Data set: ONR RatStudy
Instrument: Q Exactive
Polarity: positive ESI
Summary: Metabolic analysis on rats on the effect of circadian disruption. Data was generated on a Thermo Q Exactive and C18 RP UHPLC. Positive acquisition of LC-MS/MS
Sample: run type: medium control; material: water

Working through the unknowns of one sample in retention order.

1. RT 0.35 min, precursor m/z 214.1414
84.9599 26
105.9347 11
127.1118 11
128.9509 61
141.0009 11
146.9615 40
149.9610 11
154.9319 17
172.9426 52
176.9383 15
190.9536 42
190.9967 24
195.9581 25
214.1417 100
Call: Ion formula probably C9H21NNaO3+. This ion alone may not settle the call. Much of the strong signal is not assigned to this ion.

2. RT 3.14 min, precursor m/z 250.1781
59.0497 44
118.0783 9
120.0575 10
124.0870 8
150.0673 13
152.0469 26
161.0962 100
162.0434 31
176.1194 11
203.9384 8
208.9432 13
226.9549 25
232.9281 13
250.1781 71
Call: By mass alone: 59.0497 C3H7O+.

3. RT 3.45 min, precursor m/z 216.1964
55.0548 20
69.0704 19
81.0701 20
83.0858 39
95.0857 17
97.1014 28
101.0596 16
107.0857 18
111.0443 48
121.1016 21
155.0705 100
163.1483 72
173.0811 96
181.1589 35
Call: Ion C12H26NO2+, likely [M+NH4]+ of C12H22O2; structure open. Estimated probability 0.94.
Peak assignments: 181.1589 C12H21O+ loss of H2O + NH3 | 163.1483 C12H19+ loss of 2 H2O + NH3 | 121.1016 C9H13+ loss of C3H13NO2 | 107.0857 C8H11+ loss of C4H15NO2 | 101.0596 C5H9O2+ loss of C7H17N | 97.1014 C7H13+ loss of C5H13NO2 | 95.0857 C7H11+ loss of C5H15NO2 | 83.0858 C6H11+ loss of C6H15NO2 | 81.0701 C6H9+ loss of C6H17NO2 | 69.0704 C5H9+ loss of C7H17NO2 | 55.0548 C4H7+ loss of C8H19NO2
Structure candidates for C12H22O2 [M+NH4]+, most likely first: gamma-Dodecalactone, CCCCCCCCC1CCC(=O)O1 6% | 5-heptyl-3-methyloxolan-2-one, CCCCCCCC1CC(C)C(=O)O1 5% | 10-Methylundecan-4-olide, CC(C)CCCCCC1CCC(=O)O1 3% | something else 86%

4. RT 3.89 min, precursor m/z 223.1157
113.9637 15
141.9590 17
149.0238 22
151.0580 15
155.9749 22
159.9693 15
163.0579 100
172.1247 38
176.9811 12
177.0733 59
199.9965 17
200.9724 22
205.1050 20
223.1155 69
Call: Ion formula probably C13H19OS+. The call may need more than this one scan. Estimated probability 0.84.
Peak assignments: 223.1155 precursor | 205.1050 C13H17S+ loss of H2O | 177.0733 C11H13S+ loss of C2H6O | 172.1247 C13H16+• | 163.0579 C10H11S+ loss of C3H8O | 151.0580 C9H11S+ loss of C4H8O

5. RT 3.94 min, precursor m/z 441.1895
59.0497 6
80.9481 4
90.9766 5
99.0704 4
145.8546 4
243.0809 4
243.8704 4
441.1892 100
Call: Composition C23H30NaO7+; not identified further. This ion alone may not settle the call.

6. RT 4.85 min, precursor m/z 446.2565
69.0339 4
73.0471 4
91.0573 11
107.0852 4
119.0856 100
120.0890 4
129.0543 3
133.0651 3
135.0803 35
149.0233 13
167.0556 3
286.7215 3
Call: Ion C25H36NO6+, likely [M+NH4]+ of C25H32O6; structure open. This scan alone may not settle the call. Estimated probability 0.72.
Peak assignments: 149.0233 C8H5O3+ | 135.0803 C9H11O+ | 119.0856 C9H11+
Structure candidates for C25H32O6 [M+NH4]+, most likely first: Cc1ccc(C2OC(C(O)CO)C3OC(c4ccc(C)c(C)c4)OC(C)C3O2)cc1C 10% | Cc1ccc(C2OC3COC(c4ccc(C(C)C)cc4)OC3C(C(O)CO)O2)cc1C 7% | Cc1ccc(C2OCC3OC(c4ccc(C(C)C)cc4)OC(C(O)CO)C3O2)cc1C 4% | something else 79%

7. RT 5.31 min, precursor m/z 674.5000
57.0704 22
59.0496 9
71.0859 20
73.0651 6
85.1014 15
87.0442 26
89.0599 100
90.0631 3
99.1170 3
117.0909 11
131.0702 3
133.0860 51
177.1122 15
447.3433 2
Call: By mass alone: 89.0599 C4H9O2+, 87.0442 C4H7O2+, 85.1014 C6H13+, 73.0651 C4H9O+, 71.0859 C5H11+, 59.0496 C3H7O+, 57.0704 C4H9+. Commonly read as 89.0599 (polyethylene glycol unit), though other structures fit.

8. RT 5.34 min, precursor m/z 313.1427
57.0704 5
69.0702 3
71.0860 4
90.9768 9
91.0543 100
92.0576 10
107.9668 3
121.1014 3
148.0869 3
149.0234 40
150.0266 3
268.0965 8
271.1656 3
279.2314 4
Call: Likely Benzyl butyl phthalate, CCCCOC(=O)c1ccccc1C(=O)OCc1ccccc1 or a close isomer (C19H20O4, [M+H]+). Class: Benzene and substituted derivatives. Estimated probability 0.90.
Peak assignments: 149.0234 C8H5O3+ loss of C11H16O | 91.0543 C7H7+ | 71.0860 C5H11+ | 57.0704 C4H9+
Structure candidates for C19H20O4 [M+H]+, most likely first: Benzyl butyl phthalate, CCCCOC(=O)c1ccccc1C(=O)OCc1ccccc1 90% | something else 10%

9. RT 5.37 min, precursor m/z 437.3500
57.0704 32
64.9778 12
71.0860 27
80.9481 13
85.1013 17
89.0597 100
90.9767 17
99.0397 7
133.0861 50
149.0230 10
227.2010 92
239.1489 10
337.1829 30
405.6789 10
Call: Ion C23H49O7+, likely [M+H]+ of C23H48O7; structure open. Class: Organooxygen compounds. This scan alone may not settle the call. Estimated probability 0.82.
Peak assignments: 239.1489 C10H23O6+ loss of C13H26O | 227.2010 C14H27O2+ | 133.0861 C6H13O3+ | 89.0597 C4H9O2+ | 85.1013 C6H13+ | 71.0860 C5H11+ | 57.0704 C4H9+
Structure candidates for C23H48O7 [M+H]+, most likely first: CCCCCCCCCCCOCCOCCOCCOCCOCCOCCO 38% | something else 62%

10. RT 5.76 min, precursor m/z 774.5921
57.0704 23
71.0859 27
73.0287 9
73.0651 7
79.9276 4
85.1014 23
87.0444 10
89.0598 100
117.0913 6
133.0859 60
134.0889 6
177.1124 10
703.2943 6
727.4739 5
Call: [M+NH4]+ of C39H80O13; a weak lead is CCCCCCCCCCCCCCCOCCOCCOCCOCCOCCOCCOCCOCCOCCOCCOCCOCCO or something close to it. Class: Organooxygen compounds. Estimated probability 0.56.
Peak assignments: 177.1124 C8H17O4+ | 133.0859 C6H13O3+ | 117.0913 C6H13O2+ | 89.0598 C4H9O2+ | 87.0444 C4H7O2+ | 85.1014 C6H13+ | 73.0651 C4H9O+ | 73.0287 C3H5O2+ | 71.0859 C5H11+ | 57.0704 C4H9+
Structure candidates for C39H80O13 [M+NH4]+, most likely first: CCCCCCCCCCCCCCCOCCOCCOCCOCCOCCOCCOCCOCCOCCOCCOCCOCCO 56% | something else 44%

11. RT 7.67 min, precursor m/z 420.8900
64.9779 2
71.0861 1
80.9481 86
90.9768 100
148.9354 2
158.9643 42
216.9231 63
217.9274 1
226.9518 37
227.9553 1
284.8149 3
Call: Reads as inorganic or metal-containing ion. Estimated probability 0.80.

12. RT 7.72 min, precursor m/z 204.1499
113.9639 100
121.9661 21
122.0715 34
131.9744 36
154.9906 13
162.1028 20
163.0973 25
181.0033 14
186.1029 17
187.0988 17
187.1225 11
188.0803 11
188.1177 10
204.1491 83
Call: Losses from the precursor: NH3 to 187.1225, C3H6 to 162.1028.

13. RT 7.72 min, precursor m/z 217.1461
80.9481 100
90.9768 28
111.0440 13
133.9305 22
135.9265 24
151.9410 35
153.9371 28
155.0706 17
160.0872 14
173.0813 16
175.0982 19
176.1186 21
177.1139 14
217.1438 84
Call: Ion formula probably C12H17N4+. This ion alone may not settle the call.
